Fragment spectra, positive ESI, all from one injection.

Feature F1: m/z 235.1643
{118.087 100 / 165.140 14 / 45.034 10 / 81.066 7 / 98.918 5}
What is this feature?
The ion at 118.087 would be the monomer if this is a proton-bound dimer. Small ions: 118.087 C5H12NO2+, 45.034 C2H5O+. Formula candidates: C10H23N2O4+ (78% of fragment height). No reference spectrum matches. RT = 887 s

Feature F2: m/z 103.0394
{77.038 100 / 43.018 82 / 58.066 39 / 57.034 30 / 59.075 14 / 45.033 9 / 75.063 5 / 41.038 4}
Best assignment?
C4H7O3+; most likely C4H6O3 as [M+H]+. No structure assigned. Some main peaks are unassigned, so the spectrum may be mixed. RT = 1050 s

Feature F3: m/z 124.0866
{124.087 100 = precursor / 83.062 70 / 42.035 69 = C2H4N+ (loss of C4H6N2) / 66.034 14 = C4H4N+ (loss of C2H6N2) / 78.034 12 = C5H4N+ (loss of CH6N2) / 107.058 12 / 59.060 5 = C2H7N2+ (loss of C4H3N) / 96.064 4 / 107.036 3}
What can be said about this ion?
Ion formula probably C6H10N3+. The call may need more than this one scan. RT = 1073 s

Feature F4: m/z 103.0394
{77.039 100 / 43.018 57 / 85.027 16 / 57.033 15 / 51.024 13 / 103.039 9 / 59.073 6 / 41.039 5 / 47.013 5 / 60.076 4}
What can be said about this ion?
C4H7O3+; most likely C4H6O3 as [M+H]+. No structure assigned. RT = 1084 s

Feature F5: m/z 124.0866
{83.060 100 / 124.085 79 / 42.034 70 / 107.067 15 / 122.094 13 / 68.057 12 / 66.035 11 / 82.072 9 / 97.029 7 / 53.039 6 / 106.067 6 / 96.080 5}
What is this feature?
Formula candidates: C6H10N3+ (61% of fragment height). Under C6H10N3+: main product ions: 83.060 C4H7N2+, 66.035 C4H4N+, 53.039 C4H5+, 42.034 C2H4N+. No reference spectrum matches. RT = 1106 s

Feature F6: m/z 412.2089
{104.107 100 = C5H14NO+ / 184.073 63 = C5H15NO4P+ / 412.210 46 = precursor / 60.082 15 = C3H10N+ / 185.073 14 / 45.046 10 / 123.041 7 / 229.141 7 / 86.098 7 / 67.056 6 / 338.127 5 / 394.200 4 = C17H33NO7P+ (loss of H2O)}
What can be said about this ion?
Tentatively the lipid LPC 9:1;O (C17H34NO8P, [M+H]+). RT = 1116 s

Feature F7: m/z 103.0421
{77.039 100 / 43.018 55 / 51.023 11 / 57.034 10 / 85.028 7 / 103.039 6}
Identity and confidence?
No formula scored well. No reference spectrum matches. RT = 1119 s

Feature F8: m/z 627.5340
{627.534 100 = precursor / 341.306 36 = C21H41O3+ / 97.102 15 = C7H13+ / 105.070 9 = C8H9+ / 203.180 8 = C15H23+ / 177.111 8 / 343.257 7 / 421.333 7 = C26H45O4+ / 93.069 6 = C7H9+ / 123.078 6 / 79.052 5 / 145.102 4 = C11H13+ / 95.085 4 = C7H11+ / 123.115 4 / 415.251 4 / 157.098 4 / 120.087 3 / 81.069 3 = C6H9+ / 174.130 2 / 137.129 2 / 395.313 2 = C24H43O4+ / 161.129 2}
Best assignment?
Ion formula probably C41H71O4+. RT = 1158 s

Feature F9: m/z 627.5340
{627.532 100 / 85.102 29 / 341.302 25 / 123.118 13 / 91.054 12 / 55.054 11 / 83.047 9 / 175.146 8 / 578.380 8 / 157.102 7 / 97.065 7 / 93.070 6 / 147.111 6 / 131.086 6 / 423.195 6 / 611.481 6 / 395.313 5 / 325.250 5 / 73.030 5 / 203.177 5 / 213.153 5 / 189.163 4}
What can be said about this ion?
Small ions: 157.102 C12H13+, 131.086 C10H11+, 123.118 C9H15+, 93.070 C7H9+, 91.054 C7H7+, 85.102 C6H13+, 55.054 C4H7+. Possible markers: 91.054 (benzyl or tropylium). No formula scored well. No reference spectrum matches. RT = 1192 s

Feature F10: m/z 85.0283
{57.034 100 = C3H5O+ (loss of CO) / 43.017 42 = C2H3O+ (loss of C2H2O) / 43.054 33 / 70.061 33 / 85.029 29 = precursor}
Identity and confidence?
C4H5O2+; most likely C4H4O2 as [M+H]+. No structure assigned. RT = 1207 s.
Possible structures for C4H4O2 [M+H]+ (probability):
  0.36 2(5H)-Furanone, O=C1C=CCO1
  0.05 Penitricin D, C=C1C(=O)C1O
  0.04 3-methylcyclopropane-1,2-dione, CC1C(=O)C1=O
  0.55 other

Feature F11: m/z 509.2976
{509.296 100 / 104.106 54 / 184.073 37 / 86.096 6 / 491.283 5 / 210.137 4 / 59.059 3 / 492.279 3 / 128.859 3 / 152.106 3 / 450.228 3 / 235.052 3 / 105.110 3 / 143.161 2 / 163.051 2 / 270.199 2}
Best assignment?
Small ions: 104.106 C5H14NO+, 86.096 C5H12N+, 59.059 C2H7N2+. Possible markers: 104.106 (choline). No formula scored well. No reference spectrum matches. RT = 1214 s

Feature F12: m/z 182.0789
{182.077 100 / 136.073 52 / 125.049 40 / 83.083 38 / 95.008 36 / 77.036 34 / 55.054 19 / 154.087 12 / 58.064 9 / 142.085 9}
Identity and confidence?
Ion formula probably C7H13NNaO3+. RT = 1226 s

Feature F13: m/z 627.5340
{627.533 100 = precursor / 341.303 49 = C21H41O3+ / 342.305 13 / 57.033 6 = C3H5O+ / 269.226 6 = C20H29+ / 105.070 6 = C8H9+ / 91.055 5 = C7H7+ / 249.252 5 / 109.101 5 = C8H13+ / 131.085 5 = C10H11+ / 211.095 4 = C11H15O4+ / 199.148 4 = C15H19+ / 123.117 4 = C9H15+ / 229.219 4 / 107.083 4 / 163.075 3 = C10H11O2+ / 43.055 3 = C3H7+ / 121.099 3 / 179.066 3 / 177.162 3 / 151.145 3 / 95.084 2 = C7H11+}
Which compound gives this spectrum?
Ion formula probably C41H71O4+. Class: Glycerolipids. RT = 1232 s

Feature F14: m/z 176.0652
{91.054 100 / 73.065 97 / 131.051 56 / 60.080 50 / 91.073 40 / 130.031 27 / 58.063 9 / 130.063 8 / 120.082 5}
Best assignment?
No formula scored well. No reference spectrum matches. RT = 1240 s

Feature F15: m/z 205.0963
{146.059 100 = C9H8NO+ (loss of C2H5NO) / 118.064 58 = C8H8N+ (loss of C3H5NO2) / 159.090 25 = C10H11N2+ (loss of CH2O2) / 144.081 19 = C10H10N+ (loss of CH3NO2) / 130.063 14 / 132.081 14 = C9H10N+ (loss of C2H3NO2) / 170.059 12 = C11H8NO+ (loss of H2O + NH3) / 188.069 10 / 142.065 9 = C10H8N+ (loss of CH5NO2) / 44.049 8 = C2H6N+ (loss of C9H7NO2) / 77.037 7 = C6H5+ (loss of C5H8N2O2) / 117.070 7 = C9H9+ (loss of C2H4N2O2) / 121.004 5 / 116.105 5 / 145.896 4}
Best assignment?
C11H13N2O2+; most likely C11H12N2O2 as [M+H]+. No structure assigned. RT = 1253 s.
Possible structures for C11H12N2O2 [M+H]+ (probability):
  0.30 Tryptophan, NC(Cc1c[nH]c2ccccc12)C(=O)O
  0.70 other

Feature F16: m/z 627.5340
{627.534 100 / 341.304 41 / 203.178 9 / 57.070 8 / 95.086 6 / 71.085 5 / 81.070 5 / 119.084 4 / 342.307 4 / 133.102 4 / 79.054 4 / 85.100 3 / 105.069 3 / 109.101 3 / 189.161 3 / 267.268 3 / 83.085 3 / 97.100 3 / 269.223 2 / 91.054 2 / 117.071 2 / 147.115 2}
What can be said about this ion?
Small ions: 133.102 C10H13+, 117.071 C9H9+, 109.101 C8H13+, 97.100 C7H13+, 95.086 C7H11+, 91.054 C7H7+, 83.085 C6H11+, 81.070 C6H9+, 71.085 C5H11+, 57.070 C4H9+. No formula scored well. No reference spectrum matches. RT = 1264 s

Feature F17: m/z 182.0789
{182.078 100 = precursor / 69.070 23 = C5H9+ (loss of C2H4NNaO3) / 83.049 10 = C5H7O+ (loss of C2H6NNaO2) / 154.088 6 / 110.055 5 / 96.079 5 = C4H11NNa+ (loss of C3H2O3) / 95.010 3 = C3H4NaO2+ (loss of C4H9NO)}
Identity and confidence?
Ion formula probably C7H13NNaO3+. This scan alone may not settle the call. RT = 1267 s

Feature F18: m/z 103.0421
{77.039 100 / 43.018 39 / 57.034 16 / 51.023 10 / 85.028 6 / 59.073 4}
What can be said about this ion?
No formula scored well. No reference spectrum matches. RT = 1271 s

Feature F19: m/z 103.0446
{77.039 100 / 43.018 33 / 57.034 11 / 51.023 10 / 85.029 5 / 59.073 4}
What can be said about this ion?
No formula scored well. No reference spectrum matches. RT = 1274 s

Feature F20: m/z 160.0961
{160.096 100 = precursor / 88.076 53 = C4H10NO+ (loss of C3H4O2) / 58.065 23 = C3H8N+ (loss of C4H6O3) / 133.083 7 / 44.049 5 = C2H6N+ (loss of C5H8O3) / 100.075 4 = C5H10NO+ (loss of C2H4O2) / 103.036 4 / 72.045 4 = C3H6NO+ (loss of C4H8O2) / 131.063 4 / 59.051 3 / 46.066 3 = C2H8N+ (loss of C5H6O3) / 143.066 3 / 118.059 3 / 45.057 3 / 141.050 3 / 72.082 2 = C4H10N+ (loss of C3H4O3)}
What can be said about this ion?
Likely Betonicine, C[N+]1(C)CC(O)CC1C(=O)[O-] or a close isomer (C7H13NO3, [M+H]+). RT = 1276 s.
Possible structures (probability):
  0.40 Betonicine, C[N+]1(C)CC(O)CC1C(=O)[O-] as [M+H]+
  0.05 4-methyl-1,4-oxazepane-6-carboxylic acid, CN1CCOCC(C(=O)O)C1 as [M+H]+
  0.04 4-hydroxy-1,1-dimethyl-3-pyrrolidin-1-iumcarboxylic acid, C[N+]1(C)CC(O)C(C(=O)O)C1 as [M]+
  0.51 other

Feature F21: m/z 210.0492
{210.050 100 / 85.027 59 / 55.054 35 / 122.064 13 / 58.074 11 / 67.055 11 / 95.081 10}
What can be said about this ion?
Small ions: 55.054 C4H7+. No formula scored well. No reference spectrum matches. RT = 1280 s

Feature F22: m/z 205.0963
{146.060 100 = C9H8NO+ (loss of C2H5NO) / 118.065 30 = C8H8N+ (loss of C3H5NO2) / 144.081 21 = C10H10N+ (loss of CH3NO2) / 132.081 14 = C9H10N+ (loss of C2H3NO2) / 188.071 13 = C11H10NO2+ (loss of NH3) / 130.063 7 / 170.060 6 = C11H8NO+ (loss of H2O + NH3) / 85.028 5 = C4H5O2+ (loss of C7H8N2)}
What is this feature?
C11H13N2O2+; most likely C11H12N2O2 as [M+H]+. No structure assigned. Class: Indoles and derivatives. RT = 1285 s.
Possible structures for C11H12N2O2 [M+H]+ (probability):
  0.30 Tryptophan, NC(Cc1c[nH]c2ccccc12)C(=O)O
  0.70 other

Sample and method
Source: Homo sapiens
Instrument: 6545 Q-TOF LC/MS
Title: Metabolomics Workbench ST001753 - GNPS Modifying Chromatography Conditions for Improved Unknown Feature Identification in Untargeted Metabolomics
Keywords: GNPS
